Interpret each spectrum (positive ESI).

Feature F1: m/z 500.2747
131.0863 -- 274 [C10H11+]
145.9988 -- 135 [C2H6NNaO3P+]
161.9649 -- 164
195.0044 -- 387
196.0068 -- 119
211.0270 -- 129
214.0731 -- 141
263.1659 -- 108 [C16H23O3+]
275.1153 -- 133
292.1927 -- 172
312.2940 -- 225
317.1815 -- 133
331.0111 -- 84
337.2717 -- 708
341.0680 -- 125
342.2510 -- 80
357.0197 -- 100
358.9157 -- 135
366.8005 -- 141
377.2683 -- 350 [C21H38NaO4+]
393.2109 -- 164
401.2351 -- 117 [C20H36NO5P+•]
439.2140 -- 57
457.2318 -- 1000 [C21H39NaO7P+]
458.2514 -- 139
459.2285 -- 127
460.9833 -- 98
495.3041 -- 82
500.2756 -- 196 [C23H44NNaO7P+ (precursor)]
Assignment: Likely the lipid LPE 18:2 (C23H44NO7P, [M+Na]+). Retention 349 s.

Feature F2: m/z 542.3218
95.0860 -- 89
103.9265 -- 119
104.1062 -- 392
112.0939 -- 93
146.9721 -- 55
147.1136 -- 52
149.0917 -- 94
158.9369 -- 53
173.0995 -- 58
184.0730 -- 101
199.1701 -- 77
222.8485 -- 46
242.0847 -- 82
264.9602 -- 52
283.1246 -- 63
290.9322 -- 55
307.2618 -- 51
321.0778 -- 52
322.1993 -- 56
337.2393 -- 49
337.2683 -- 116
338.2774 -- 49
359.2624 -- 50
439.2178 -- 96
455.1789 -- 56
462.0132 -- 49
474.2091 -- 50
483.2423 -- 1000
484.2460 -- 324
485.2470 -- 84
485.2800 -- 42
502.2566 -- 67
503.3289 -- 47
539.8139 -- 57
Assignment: Tentative composition C28H49NO7P+. Retention 351 s.

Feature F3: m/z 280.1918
109.1018 -- 47 [C8H13+]
150.0950 -- 91
152.1131 -- 51
195.0930 -- 126
224.1282 -- 1000 [C12H18NO3+]
225.1283 -- 140
280.1897 -- 510 [C16H26NO3+ (precursor)]
Assignment: Likely formula C16H25NO3 ([M+H]+, ion C16H26NO3+). This scan alone may not settle the call. Retention 361 s.

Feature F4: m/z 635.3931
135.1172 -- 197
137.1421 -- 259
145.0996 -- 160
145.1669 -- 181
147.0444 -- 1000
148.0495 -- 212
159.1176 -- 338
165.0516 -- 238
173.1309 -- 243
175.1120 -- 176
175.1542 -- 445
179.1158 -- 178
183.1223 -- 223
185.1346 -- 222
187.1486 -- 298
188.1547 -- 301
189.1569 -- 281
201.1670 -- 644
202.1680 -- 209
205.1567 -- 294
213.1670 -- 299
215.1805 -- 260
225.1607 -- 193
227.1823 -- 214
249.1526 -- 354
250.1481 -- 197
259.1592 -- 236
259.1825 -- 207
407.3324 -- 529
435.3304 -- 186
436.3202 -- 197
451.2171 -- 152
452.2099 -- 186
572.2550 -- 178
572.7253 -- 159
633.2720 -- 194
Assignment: Fragments with one fitting formula: 159.1176 C12H15+, 135.1172 C10H15+. Retention 363 s.

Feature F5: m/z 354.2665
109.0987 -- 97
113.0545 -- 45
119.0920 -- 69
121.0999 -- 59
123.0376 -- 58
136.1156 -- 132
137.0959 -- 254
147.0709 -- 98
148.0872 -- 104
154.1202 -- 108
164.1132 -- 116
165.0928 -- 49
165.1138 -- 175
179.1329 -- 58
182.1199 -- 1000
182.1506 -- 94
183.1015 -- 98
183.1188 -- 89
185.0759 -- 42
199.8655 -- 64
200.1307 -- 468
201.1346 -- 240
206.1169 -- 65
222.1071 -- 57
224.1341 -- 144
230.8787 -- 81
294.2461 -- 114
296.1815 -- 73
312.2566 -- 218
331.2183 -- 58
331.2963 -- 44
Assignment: Tentative composition C20H36NO4+. This scan alone may not settle the call. Some main peaks are unassigned, so the spectrum may be mixed. Retention 368 s.

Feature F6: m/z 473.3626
95.0890 -- 56
97.0667 -- 54
105.0682 -- 69
107.0862 -- 181 [C8H11+]
109.0585 -- 76
135.1165 -- 71 [C10H15+]
163.1084 -- 79
164.1176 -- 61
165.1618 -- 52
175.1112 -- 74 [C12H15O+]
175.1491 -- 215 [C13H19+]
177.1625 -- 413 [C13H21+]
179.1396 -- 100
185.1358 -- 68
187.1481 -- 122 [C14H19+]
189.1628 -- 524 [C14H21+]
190.1666 -- 125
191.1347 -- 73
191.1819 -- 66
201.1682 -- 169
203.1779 -- 556
205.1599 -- 1000 [C14H21O+]
205.1948 -- 141 [C15H25+]
206.1613 -- 165
207.1769 -- 170
215.1836 -- 74
217.1951 -- 86 [C16H25+]
231.1764 -- 62
253.1903 -- 63
269.1669 -- 51
295.2437 -- 115 [C22H31+]
313.2520 -- 182 [C22H33O+]
395.2922 -- 61 [C27H39O2+]
409.3594 -- 183
437.3418 -- 93 [C30H45O2+]
471.3473 -- 108
Assignment: Likely Maslinic acid, CC1(C)CCC2(C(=O)O)CCC3(C)C(=CCC4C5(C)CC(O)C(O)C(C)(C)C5CCC43C)C2C1 or a close isomer (C30H48O4, [M+H]+). Retention 376 s.
Structure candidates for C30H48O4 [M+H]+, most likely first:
Corosolic acid, CC1CCC2(C(=O)O)CCC3(C)C(=CCC4C5(C)CC(O)C(O)C(C)(C)C5CCC43C)C2C1C (0.30)
Maslinic acid, CC1(C)CCC2(C(=O)O)CCC3(C)C(=CCC4C5(C)CC(O)C(O)C(C)(C)C5CCC43C)C2C1 (0.25)
Hederagenin, CC1(C)CCC2(C(=O)O)CCC3(C)C(=CCC4C5(C)CCC(O)C(C)(CO)C5CCC43C)C2C1 (0.07)
24-hydroxyursolic acid, CC1CCC2(C(=O)O)CCC3(C)C(=CCC4C5(C)CCC(O)C(C)(CO)C5CCC43C)C2C1C (0.03)
other (0.35)

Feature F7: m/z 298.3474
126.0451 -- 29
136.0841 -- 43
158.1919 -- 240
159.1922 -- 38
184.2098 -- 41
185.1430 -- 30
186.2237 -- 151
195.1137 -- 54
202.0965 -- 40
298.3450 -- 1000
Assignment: Composition C20H44N+; not identified further. Retention 381 s.

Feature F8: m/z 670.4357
139.0580 -- 136
141.0692 -- 93 [C11H9+]
165.1598 -- 107
184.0760 -- 104 [C12H10NO+]
188.1105 -- 97
212.1317 -- 106 [C14H16N2+•]
231.1947 -- 105 [C13H27O3+]
257.1324 -- 115 [C20H17+]
263.2463 -- 110
266.2115 -- 126 [C16H28NO2+]
267.2183 -- 189 [C14H27N4O+]
269.2196 -- 120
284.2154 -- 107 [C20H28O+•]
326.2513 -- 96
331.9506 -- 139
335.2433 -- 122
335.2671 -- 107
345.1778 -- 125 [C14H25N4O6+]
353.2431 -- 114 [C19H33N2O4+]
354.2354 -- 125 [C13H32N5O6+]
371.2945 -- 94 [C25H39O2+]
380.2440 -- 106 [C21H34NO5+]
383.1402 -- 104
394.2878 -- 93
404.2483 -- 156 [C17H34N5O6+]
411.9971 -- 134
422.2746 -- 215
434.2942 -- 93 [C19H40N5O6+]
440.2917 -- 147 [C23H40N2O6+•]
511.3353 -- 101
539.3425 -- 99 [C27H47N4O7+]
540.0115 -- 188
547.0226 -- 101
602.0208 -- 208
622.0292 -- 1000
623.0214 -- 284
Assignment: Likely formula C33H59N5O9 ([M+H]+, ion C33H60N5O9+). This scan alone may not settle the call. Retention 389 s.
Structure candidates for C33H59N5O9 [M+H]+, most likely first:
Stephensiolide I, CCCCCCCCCCCC(=O)NC1C(=O)NC(CO)C(=O)NC(CO)C(=O)NC(C(C)C)C(=O)NC(C(C)CC)C(=O)OC1C (0.24)
other (0.76)

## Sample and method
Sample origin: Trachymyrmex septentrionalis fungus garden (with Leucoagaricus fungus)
MS platform: maXis
Latitude and longitude as deposited: 34.68 N, 78.60 W
Health: healthy
Method: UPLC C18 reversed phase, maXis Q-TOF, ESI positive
Extract: dichloromethane-methanol 2:1
Material: fungus garden
Setting: North Carolina (colony collection site)
Data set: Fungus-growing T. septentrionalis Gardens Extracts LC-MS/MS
Tags: Trachymyrmex septentrionalis
MassIVE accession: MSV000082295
